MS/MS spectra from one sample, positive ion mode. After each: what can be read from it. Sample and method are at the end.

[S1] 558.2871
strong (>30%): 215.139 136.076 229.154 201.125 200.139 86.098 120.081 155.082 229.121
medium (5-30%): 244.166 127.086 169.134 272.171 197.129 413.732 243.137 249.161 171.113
By mass alone: 171.113 C8H15N2O2+, 155.082 C7H11N2O2+, 127.086 C6H11N2O+. Retention time: 197 s.

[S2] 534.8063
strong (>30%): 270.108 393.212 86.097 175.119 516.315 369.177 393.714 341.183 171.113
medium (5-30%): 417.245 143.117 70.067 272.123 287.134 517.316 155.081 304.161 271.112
By mass alone: 171.113 C8H15N2O2+, 155.081 C7H11N2O2+, 143.117 C7H15N2O+. Retention time: 209 s.

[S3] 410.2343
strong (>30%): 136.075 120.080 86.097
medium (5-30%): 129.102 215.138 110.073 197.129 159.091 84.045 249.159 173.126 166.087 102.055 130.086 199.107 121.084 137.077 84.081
By mass alone: 130.086 C6H12NO2+, 102.055 C4H8NO2+, 84.081 C5H10N+. Retention time: 200 s.

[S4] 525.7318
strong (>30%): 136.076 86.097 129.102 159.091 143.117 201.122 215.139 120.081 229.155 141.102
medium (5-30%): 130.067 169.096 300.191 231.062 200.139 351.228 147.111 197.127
By mass alone: 159.091 C10H11N2+. Often a marker: 159.091 (tryptophan immonium); isomers are possible. Retention time: 206 s.

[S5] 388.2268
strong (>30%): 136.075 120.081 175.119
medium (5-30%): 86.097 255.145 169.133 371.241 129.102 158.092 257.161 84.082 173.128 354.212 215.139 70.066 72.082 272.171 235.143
By mass alone: 169.133 C9H17N2O+, 158.092 C6H12N3O2+. Retention time: 195 s.

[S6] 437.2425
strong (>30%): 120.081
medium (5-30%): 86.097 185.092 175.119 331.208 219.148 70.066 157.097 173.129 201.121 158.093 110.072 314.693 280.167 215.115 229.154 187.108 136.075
By mass alone: 173.129 C8H17N2O2+, 157.097 C7H13N2O2+, 110.072 C5H8N3+. Often a marker: 110.072 (histidine immonium); isomers are possible. Retention time: 202 s.

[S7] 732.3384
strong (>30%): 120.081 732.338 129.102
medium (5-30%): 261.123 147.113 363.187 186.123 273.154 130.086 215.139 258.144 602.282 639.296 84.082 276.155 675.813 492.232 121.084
By mass alone: 130.086 C6H12NO2+. Retention time: 199 s.

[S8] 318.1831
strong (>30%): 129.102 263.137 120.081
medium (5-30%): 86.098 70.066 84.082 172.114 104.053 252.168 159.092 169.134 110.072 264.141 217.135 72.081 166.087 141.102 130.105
By mass alone: 159.092 C10H11N2+, 141.102 C7H13N2O+, 72.081 C4H10N+. Often a marker: 159.092 (tryptophan immonium); isomers are possible. Retention time: 197 s.

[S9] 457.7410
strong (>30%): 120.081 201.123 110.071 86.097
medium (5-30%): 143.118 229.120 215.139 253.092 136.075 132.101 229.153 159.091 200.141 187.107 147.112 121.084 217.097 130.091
By mass alone: 159.091 C10H11N2+, 147.112 C6H15N2O2+, 143.118 C7H15N2O+, 110.071 C5H8N3+, 86.097 C5H12N+. Often a marker: 110.071 (histidine immonium), 86.097 (leucine or isoleucine immonium); isomers are possible. Retention time: 205 s.

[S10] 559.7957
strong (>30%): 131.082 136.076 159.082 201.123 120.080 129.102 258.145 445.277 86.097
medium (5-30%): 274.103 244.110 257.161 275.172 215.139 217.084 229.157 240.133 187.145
By mass alone: 131.082 C5H11N2O2+. Retention time: 203 s.

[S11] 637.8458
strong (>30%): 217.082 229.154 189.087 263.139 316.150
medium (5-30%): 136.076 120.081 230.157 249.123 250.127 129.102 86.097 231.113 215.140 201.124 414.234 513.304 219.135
Not annotated. Retention time: 201 s.

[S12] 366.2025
strong (>30%): 120.081 207.113 [C11H15N2O2+]
medium (5-30%): 162.091 [C10H12NO+] 144.081 [C10H10N+] 136.074 121.084 208.116 110.071 [C5H8N3+] 86.097 [C5H12N+]
weak (<5%): 159.092 132.080 146.093 279.170 134.099 163.093 145.085 117.066 170.061
Ion C18H28N3O5+, likely [M+H]+ of C18H27N3O5; structure open. Likely class: Polypeptides. Estimated probability 0.99. Retention time: 198 s.
Ranked candidates for C18H27N3O5 [M+H]+: Ser-Phe-Leu, CC(C)CC(NC(=O)C(Cc1ccccc1)NC(=O)C(N)CO)C(=O)O: 0.23; Ser-Phe-Ile, CCC(C)C(NC(=O)C(Cc1ccccc1)NC(=O)C(N)CO)C(=O)O: 0.15; other: 0.62

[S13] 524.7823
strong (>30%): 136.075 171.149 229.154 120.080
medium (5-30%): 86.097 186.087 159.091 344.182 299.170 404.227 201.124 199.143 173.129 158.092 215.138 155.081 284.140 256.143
By mass alone: 173.129 C8H17N2O2+, 171.149 C9H19N2O+, 159.091 C10H11N2+, 158.092 C6H12N3O2+, 155.081 C7H11N2O2+. Often a marker: 159.091 (tryptophan immonium); isomers are possible. Retention time: 201 s.

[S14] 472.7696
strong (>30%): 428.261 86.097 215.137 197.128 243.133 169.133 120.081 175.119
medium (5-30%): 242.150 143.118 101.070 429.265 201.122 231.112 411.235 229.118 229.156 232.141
By mass alone: 143.118 C7H15N2O+, 101.070 C4H9N2O+. Retention time: 202 s.

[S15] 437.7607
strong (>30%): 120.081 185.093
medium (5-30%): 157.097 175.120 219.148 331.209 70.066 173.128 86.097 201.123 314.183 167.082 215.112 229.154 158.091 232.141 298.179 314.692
By mass alone: 167.082 C8H11N2O2+, 157.097 C7H13N2O2+. Retention time: 203 s.

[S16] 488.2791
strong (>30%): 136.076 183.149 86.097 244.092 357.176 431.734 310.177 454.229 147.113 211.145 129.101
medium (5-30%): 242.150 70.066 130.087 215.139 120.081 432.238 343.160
By mass alone: 147.113 C6H15N2O2+, 130.087 C6H12NO2+. Retention time: 196 s.

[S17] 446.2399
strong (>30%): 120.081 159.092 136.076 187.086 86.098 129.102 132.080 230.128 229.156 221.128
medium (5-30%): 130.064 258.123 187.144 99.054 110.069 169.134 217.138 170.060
By mass alone: 169.134 C9H17N2O+, 159.092 C10H11N2+, 132.080 C9H10N+. Often a marker: 159.092 (tryptophan immonium); isomers are possible. Retention time: 198 s.

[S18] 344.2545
strong (>30%): 86.097 [C5H12N+] 185.165 [C10H21N2O+]
medium (5-30%): 120.081 159.092 [C10H11N2+] 72.082 110.072 [C5H8N3+] 156.078 199.180 [C11H23N2O+] 245.185 132.102 [C6H14NO2+] 132.081 [C9H10N+] 229.155 [C11H21N2O3+] 84.082 147.114 231.173 130.062 87.100 170.061
Tentatively Leu-Ile-Val, CCC(C)C(NC(=O)C(N)CC(C)C)C(=O)NC(C(=O)O)C(C)C or a related isomer (C17H33N3O4, [M+H]+). Estimated probability 0.51. Retention time: 194 s.

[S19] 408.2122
strong (>30%): 120.081 86.097 [C5H12N+] 215.139 [C10H19N2O3+]
medium (5-30%): 129.103 166.086 [C9H12NO2+] 173.128 [C8H17N2O2+] 197.129 [C10H17N2O2+] 110.071 [C5H8N3+] 136.076 231.111 102.055 [C4H8NO2+] 70.067 159.091 [C10H11N2+] 121.082 227.102 [C10H15N2O4+] 84.081 [C5H10N+] 366.177 277.117
Tentative composition C20H30N3O6+. Estimated probability 0.61. Retention time: 198 s.
Ranked candidates for C20H29N3O6 [M+H]+: Glu-Ile-Phe, CCC(C)C(NC(=O)C(N)CCC(=O)O)C(=O)NC(Cc1ccccc1)C(=O)O: 0.21; Glu-Leu-Phe, CC(C)CC(NC(=O)C(N)CCC(=O)O)C(=O)NC(Cc1ccccc1)C(=O)O: 0.04; Leu-Glu-Phe, CC(C)CC(N)C(=O)NC(CCC(=O)O)C(=O)NC(Cc1ccccc1)C(=O)O: 0.04; other: 0.71

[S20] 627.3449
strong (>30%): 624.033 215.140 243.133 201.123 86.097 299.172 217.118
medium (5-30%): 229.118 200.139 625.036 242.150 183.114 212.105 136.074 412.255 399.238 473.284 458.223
By mass alone: 86.097 C5H12N+. Often a marker: 86.097 (leucine or isoleucine immonium); isomers are possible. Retention time: 195 s.

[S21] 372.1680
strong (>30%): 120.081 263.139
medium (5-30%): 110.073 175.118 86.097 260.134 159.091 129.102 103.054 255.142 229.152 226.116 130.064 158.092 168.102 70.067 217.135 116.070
By mass alone: 159.091 C10H11N2+, 158.092 C6H12N3O2+, 116.070 C5H10NO2+, 103.054 C8H7+. Retention time: 206 s.

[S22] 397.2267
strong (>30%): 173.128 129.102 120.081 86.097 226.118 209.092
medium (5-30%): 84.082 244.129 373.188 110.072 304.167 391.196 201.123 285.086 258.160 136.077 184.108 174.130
By mass alone: 173.128 C8H17N2O2+. Retention time: 206 s.

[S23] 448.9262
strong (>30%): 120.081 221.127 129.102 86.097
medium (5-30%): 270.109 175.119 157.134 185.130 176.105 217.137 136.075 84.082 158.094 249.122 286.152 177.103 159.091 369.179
By mass alone: 86.097 C5H12N+. Often a marker: 86.097 (leucine or isoleucine immonium); isomers are possible. Retention time: 200 s.

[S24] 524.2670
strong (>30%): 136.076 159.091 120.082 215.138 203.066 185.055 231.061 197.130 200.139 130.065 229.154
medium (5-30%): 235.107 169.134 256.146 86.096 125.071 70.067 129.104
By mass alone: 169.134 C9H17N2O+, 159.091 C10H11N2+, 130.065 C9H8N+, 86.096 C5H12N+. Often a marker: 159.091 (tryptophan immonium), 130.065 (indole methylene), 86.096 (leucine or isoleucine immonium); isomers are possible. Retention time: 208 s.

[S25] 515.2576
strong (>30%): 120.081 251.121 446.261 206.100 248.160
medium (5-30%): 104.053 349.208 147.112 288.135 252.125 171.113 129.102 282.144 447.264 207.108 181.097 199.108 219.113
By mass alone: 171.113 C8H15N2O2+, 147.112 C6H15N2O2+. Retention time: 201 s.

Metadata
Species: Mus musculus
Mass spectrometer: impact
Method: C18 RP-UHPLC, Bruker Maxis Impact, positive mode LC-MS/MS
Keywords: GNPS, Metabolomics, mus musculus
